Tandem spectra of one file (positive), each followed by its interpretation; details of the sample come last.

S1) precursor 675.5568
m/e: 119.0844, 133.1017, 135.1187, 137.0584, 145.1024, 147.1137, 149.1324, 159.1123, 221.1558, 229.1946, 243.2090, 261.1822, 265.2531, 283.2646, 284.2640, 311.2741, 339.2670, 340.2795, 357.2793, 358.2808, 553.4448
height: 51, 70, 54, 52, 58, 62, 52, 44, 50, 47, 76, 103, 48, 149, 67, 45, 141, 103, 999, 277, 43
ion: -, C10H13+, -, -, -, -, C11H17+, -, -, C17H25+, C18H27+, -, C18H33O+, C18H35O2+, -, C23H35+, C24H35O+, -, C24H37O2+, -, C33H61O6+ (C9H14 lost)
What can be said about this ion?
Ion C42H75O6+, likely [M+H]+ of C42H74O6; structure open. Class: Steroids and steroid derivatives. It comes off at 7.7 min.
Candidates for C42H74O6 [M+H]+, with the chance of each: CCCCCCC(O)CCCCCCCCCCC(=O)OC1CCC2(C)C(CCC3C2CC(O)C2(C)C(C(C)CCC(=O)O)CCC32)C1 (in silico) (8%); CCCCCCC(O)CCCCCCCCCCC(=O)OC1CCC2(C)C(C1)CC(O)C1C2CCC2(C)C(C(C)CCC(=O)O)CCC12 (in silico) (6%); none of these (86%)

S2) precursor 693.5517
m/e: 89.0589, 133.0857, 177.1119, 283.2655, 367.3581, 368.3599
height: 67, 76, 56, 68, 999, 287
ion: -, -, -, -, C24H47O2+, -
What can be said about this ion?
[M+H]+ of C38H76O10; a weak lead is CCCCCCCCCCCCCCCCCCCCCC(=O)OCCOCCOCCOCCOCCOCCOCCOCCO or something close to it. It comes off at 7.8 min.
Candidates for C38H76O10 [M+H]+, with the chance of each: CCCCCCCCCCCCCCCCCCCCCC(=O)OCCOCCOCCOCCOCCOCCOCCOCCO (63%); none of these (37%)

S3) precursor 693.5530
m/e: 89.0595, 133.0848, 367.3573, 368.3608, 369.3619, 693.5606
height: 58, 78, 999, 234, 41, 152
ion: -, -, C24H47O2+, -, -, -
What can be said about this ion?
[M+H]+ of C38H76O10; a weak lead is CCCCCCCCCCCCCCCCCCCCCC(=O)OCCOCCOCCOCCOCCOCCOCCOCCO or something close to it. It comes off at 7.8 min.
Candidates for C38H76O10 [M+H]+, with the chance of each: CCCCCCCCCCCCCCCCCCCCCC(=O)OCCOCCOCCOCCOCCOCCOCCOCCO (65%); none of these (35%)

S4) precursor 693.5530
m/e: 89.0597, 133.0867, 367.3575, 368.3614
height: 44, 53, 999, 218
ion: -, -, C24H47O2+, -
Which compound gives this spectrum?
[M+H]+ of C38H76O10; a weak lead is CCCCCCCCCCCCCCCCCCCCCC(=O)OCCOCCOCCOCCOCCOCCOCCOCCO or something close to it. It comes off at 7.8 min.
Candidates for C38H76O10 [M+H]+, with the chance of each: CCCCCCCCCCCCCCCCCCCCCC(=O)OCCOCCOCCOCCOCCOCCOCCOCCO (65%); none of these (35%)

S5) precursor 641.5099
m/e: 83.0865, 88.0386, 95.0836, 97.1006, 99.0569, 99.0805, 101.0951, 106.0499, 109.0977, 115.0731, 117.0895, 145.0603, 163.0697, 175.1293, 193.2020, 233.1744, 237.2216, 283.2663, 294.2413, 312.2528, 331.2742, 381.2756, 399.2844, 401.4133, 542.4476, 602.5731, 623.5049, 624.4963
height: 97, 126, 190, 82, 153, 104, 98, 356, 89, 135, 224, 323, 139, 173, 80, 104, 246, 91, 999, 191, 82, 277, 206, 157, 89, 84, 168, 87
ion: C6H11+, C3H6NO2+, -, C7H13+, -, C6H11O+, C6H13O+, C3H8NO3+, -, -, -, C5H9N2O3+, -, -, -, C12H25O4+, C16H29O+, -, C18H32NO2+, C18H34NO3+, C21H35N2O+, C21H37N2O4+, C21H39N2O5+, C29H53+, -, -, -, -
What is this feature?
Ion C36H69N2O7+, likely [M+H]+ of C36H68N2O7; structure open. Class: Carboxylic acids and derivatives. It comes off at 7.9 min.
Candidates for C36H68N2O7 [M+H]+, with the chance of each: NAGlySer 15:0/16:0, CCCCCCCCCCCCCCC(=O)OC(CCCCCCCC)CCCCCCC(=O)NCC(=O)NC(CO)C(=O)O (16%); CC(C)CCCCCCCCCCCC(=O)OC(CCCCCCCCCCC(C)C)CC(=O)NCC(=O)NC(CO)C(=O)O (12%); Topostin D (D640), CCCCCCCCCCCCCC(CC(=O)NCC(=O)NC(CO)C(=O)O)OC(=O)CCCCCCCCCCCC(C)C (8%); none of these (64%)

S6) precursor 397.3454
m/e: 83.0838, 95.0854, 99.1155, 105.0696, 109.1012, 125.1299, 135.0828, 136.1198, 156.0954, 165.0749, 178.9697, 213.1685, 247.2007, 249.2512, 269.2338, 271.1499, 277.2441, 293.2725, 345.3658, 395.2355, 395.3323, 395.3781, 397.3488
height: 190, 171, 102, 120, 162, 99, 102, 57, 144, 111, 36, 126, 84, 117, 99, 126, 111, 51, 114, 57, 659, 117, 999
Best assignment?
Best ion formula, uncertain: C28H45O+. This scan alone may not settle the call. It comes off at 8.0 min.

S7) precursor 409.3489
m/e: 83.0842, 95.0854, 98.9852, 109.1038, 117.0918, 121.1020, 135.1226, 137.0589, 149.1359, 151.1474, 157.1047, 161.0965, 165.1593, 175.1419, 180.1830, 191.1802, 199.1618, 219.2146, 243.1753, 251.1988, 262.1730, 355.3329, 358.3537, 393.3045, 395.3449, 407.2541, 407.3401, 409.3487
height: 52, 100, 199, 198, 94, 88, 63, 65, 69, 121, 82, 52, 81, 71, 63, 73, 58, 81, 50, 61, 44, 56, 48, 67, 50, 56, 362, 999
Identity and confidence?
Low-mass fragments fit 151.1474 C11H19+, 121.1020 C9H13+, 117.0918 C6H13O2+, 95.0854 C7H11+. It comes off at 8.0 min.

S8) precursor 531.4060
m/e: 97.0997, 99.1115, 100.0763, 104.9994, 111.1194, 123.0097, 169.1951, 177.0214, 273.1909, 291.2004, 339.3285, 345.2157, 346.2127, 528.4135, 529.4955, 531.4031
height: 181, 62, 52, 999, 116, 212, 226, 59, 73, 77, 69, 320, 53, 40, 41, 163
ion: -, -, -, C3H5O2S+, -, -, C12H25+, C6H9O4S+, -, C15H31O3S+, -, -, -, -, -, precursor
What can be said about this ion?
[M+H]+ of C30H58O5S; a weak lead is CCCCCCCCCCCCOC(=O)CCSCCC(=O)OCCCCCCC(O)CCCCC or something close to it. This scan alone may not settle the call. It comes off at 8.1 min.
Candidates for C30H58O5S [M+H]+, with the chance of each: Didodecyl 3,3'-sulphinylbispropionate, CCCCCCCCCCCCOC(=O)CC[S+]([O-])CCC(=O)OCCCCCCCCCCCC (17%); CCCCCCCCCCCCOC(=O)CCSCCC(=O)OCCCCCCC(O)CCCCC (13%); none of these (70%)

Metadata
Sample origin: Homo sapiens
Acquired on: maXis
Method: RP C18 LC-MS/MS positive, maXis qTOF
Extract: 90% ethanol
Material: feces (swab extract)
Data set: AMG 500 antibiotics 09222016
Repository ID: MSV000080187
